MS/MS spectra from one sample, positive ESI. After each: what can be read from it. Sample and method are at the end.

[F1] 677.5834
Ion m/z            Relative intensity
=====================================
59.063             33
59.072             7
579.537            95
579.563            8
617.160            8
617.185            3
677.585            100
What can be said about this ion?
Best ion formula, uncertain: C41H77N2O5+. Another ion of the same compound would help confirm this. (p = 0.56). Elutes at 7.7 min.
Peaks:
677.585 C41H77N2O5+ precursor
579.563 C40H71N2+ loss of CH6O5
579.537 C37H71O4+ loss of C4H6N2O

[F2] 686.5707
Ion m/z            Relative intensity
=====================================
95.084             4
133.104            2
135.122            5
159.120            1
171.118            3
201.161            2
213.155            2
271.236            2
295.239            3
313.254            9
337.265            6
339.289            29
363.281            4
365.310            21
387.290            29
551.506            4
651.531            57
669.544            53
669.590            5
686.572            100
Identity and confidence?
Ion formula C43H76NO5+; adduct and structure open. Class: Glycerolipids. (p = 1.00). Elutes at 7.7 min.
Peaks:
686.572 C43H76NO5+ precursor
669.544 C43H73O5+ loss of NH3
551.506 C35H67O4+
387.290 C25H39O3+
365.310 C26H39N+•
339.289 C21H39O3+
313.254 C22H33O+
171.118 C13H15+

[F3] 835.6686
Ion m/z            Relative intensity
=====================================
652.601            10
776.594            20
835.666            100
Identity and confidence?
Lipid SM 42:2;O2 (C47H93N2O6P, [M+Na]+); chains and positions are not fixed. (p = 0.95). Elutes at 7.7 min.
Peaks:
835.666 C47H93N2NaO6P+ precursor
776.594 C44H84NNaO6P+ loss of C3H9N

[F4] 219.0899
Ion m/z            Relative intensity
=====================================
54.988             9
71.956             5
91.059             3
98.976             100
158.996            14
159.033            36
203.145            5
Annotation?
Reads as metal adduct ion. (p = 0.71). Elutes at 7.8 min.

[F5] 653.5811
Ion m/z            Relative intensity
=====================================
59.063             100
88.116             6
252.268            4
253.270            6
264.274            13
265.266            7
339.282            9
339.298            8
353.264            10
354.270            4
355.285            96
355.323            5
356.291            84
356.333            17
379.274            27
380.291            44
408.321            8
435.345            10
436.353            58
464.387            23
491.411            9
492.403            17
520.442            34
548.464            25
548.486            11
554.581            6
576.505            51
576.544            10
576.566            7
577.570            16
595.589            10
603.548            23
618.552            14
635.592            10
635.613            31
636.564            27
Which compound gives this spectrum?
Best ion formula, uncertain: C39H77N2O5+. This scan alone may not settle the call. Elutes at 8.0 min.

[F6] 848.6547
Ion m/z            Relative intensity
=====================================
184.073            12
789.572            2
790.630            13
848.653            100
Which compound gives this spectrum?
Best ion formula, uncertain: C50H91NO7P+. Elutes at 7.8 min.

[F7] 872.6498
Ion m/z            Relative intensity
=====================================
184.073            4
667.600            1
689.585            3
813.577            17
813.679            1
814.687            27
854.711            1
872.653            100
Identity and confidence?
Ion formula C50H92NNaO7P+; adduct and structure open. Elutes at 8.0 min.

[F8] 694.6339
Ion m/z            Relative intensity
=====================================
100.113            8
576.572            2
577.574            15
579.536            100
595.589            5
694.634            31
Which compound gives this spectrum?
Best ion formula, uncertain: C43H84NO5+. (p = 0.70). Elutes at 8.0 min.
Peaks:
694.634 C43H84NO5+ precursor
579.536 C37H71O4+
577.574 C42H73+
100.113 C6H14N+

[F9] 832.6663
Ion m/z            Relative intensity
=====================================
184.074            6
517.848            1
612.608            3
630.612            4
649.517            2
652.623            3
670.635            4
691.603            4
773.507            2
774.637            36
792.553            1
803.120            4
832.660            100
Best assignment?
Tentatively the lipid HexCer 42:2;O2 (C48H91NO8, [M+Na]+). Another ion of the same compound would help confirm this. (p = 0.51). Elutes at 7.7 min.
Peaks:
832.660 C48H91NNaO8+ precursor
670.635 C41H84NO5+
652.623 C41H82NO4+

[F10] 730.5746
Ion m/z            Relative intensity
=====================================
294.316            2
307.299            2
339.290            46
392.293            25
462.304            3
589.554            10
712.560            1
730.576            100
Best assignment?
Tentatively the lipid PE O-36:2 (C41H80NO7P, [M+H]+). (p = 0.55). Elutes at 7.7 min.
Peaks:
730.576 C41H81NO7P+ precursor
589.554 C39H73O3+
392.293 C20H43NO4P+
339.290 C21H39O3+
294.316 C20H40N+

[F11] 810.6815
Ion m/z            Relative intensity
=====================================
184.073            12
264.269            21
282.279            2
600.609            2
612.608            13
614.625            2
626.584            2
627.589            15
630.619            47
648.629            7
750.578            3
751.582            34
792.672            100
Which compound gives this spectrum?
Tentatively the lipid HexCer 42:2;O2 (C48H91NO8, [M+H]+). (p = 0.55). Elutes at 7.8 min.
Peaks:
792.672 C48H90NO7+ loss of H2O
648.629 C42H82NO3+
630.619 C42H80NO2+
612.608 C42H78NO+
264.269 C18H34N+
184.073 C9H12O4+•

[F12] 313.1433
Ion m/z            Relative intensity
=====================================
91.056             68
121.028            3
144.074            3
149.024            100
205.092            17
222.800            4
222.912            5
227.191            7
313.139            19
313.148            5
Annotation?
[M+H]+ of C19H20O4; probably Benzyl butyl phthalate, CCCCOC(=O)c1ccccc1C(=O)OCc1ccccc1 or a near isomer. Class: Benzene and substituted derivatives. This scan alone may not settle the call. (p = 0.80). Elutes at 7.7 min.
Possible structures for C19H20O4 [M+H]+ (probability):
Benzyl butyl phthalate, CCCCOC(=O)c1ccccc1C(=O)OCc1ccccc1: 0.80
none of these: 0.20
Peaks:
313.148 C19H21O4+ precursor
149.024 C8H5O3+

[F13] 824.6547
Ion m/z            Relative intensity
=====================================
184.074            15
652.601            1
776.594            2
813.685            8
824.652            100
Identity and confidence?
C48H91NO7P+; most likely C48H90NO7P as [M+H]+. No structure assigned. (p = 0.88). Elutes at 7.7 min.
Peaks:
824.652 C48H91NO7P+ precursor
776.594 C46H83NO6P+ loss of C2H8O
184.074 C5H15NO4P+

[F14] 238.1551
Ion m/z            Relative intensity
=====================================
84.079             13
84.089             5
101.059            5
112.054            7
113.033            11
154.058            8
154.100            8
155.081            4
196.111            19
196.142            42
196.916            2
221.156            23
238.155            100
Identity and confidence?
Best ion formula, uncertain: C12H20N3O2+. This scan alone may not settle the call. Elutes at 7.6 min.

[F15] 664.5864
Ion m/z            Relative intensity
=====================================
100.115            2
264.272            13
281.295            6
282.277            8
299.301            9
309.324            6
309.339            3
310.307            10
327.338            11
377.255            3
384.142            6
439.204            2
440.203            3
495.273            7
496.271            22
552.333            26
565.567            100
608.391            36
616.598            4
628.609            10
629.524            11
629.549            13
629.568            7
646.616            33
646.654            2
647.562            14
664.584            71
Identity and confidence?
Losses from the precursor: NH3 to 647.562, H2O + NH3 to 629.549, HCl to 628.609. Formula: undetermined. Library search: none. Elutes at 7.7 min.

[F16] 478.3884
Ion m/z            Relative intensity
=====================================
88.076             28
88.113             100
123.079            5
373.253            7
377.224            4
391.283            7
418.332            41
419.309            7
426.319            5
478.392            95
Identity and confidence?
Best ion formula, uncertain: C29H52NO4+. This scan alone may not settle the call. (p = 0.88). Elutes at 7.7 min.
Peaks:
478.392 C29H52NO4+ precursor
418.332 C26H44NO3+ loss of C3H8O
391.283 C24H39O4+ loss of C5H13N
88.113 C5H14N+
88.076 C4H10NO+

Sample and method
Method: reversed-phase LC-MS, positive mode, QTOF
Run type: pooled QC
Data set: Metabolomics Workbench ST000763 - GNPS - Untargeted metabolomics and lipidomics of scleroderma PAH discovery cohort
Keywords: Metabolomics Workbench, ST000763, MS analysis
